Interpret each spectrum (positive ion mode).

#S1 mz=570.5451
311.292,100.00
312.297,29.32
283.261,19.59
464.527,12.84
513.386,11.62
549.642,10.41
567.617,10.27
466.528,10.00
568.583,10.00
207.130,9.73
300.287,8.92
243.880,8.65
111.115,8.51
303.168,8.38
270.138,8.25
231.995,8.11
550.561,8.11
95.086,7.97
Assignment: Tentative composition C35H72NO4+. This scan alone may not settle the call. Elutes at 12.2 min.

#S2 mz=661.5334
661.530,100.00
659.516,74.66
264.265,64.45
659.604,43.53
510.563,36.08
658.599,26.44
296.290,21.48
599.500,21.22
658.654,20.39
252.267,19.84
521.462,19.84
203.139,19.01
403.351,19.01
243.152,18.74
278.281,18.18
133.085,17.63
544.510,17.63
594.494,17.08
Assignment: Tentative composition C36H73N2O8+. Elutes at 12.2 min.

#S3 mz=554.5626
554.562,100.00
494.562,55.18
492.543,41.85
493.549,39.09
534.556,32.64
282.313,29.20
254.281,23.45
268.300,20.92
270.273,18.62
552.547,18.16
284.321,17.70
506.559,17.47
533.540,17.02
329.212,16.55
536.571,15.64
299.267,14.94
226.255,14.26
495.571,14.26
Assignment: Mass differences fit HF to 534.556, CH4S to 506.559. Elutes at 12.2 min.

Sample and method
Organism: Homo sapiens
Mass spectrometer: maXis
Material: cystic fibrosis sputum
Clinical group: cystic fibrosis
Dose: pH 8
Treatment: culture in medium at set pH
Title: WinCF pH Experiment Dec 2015
MassIVE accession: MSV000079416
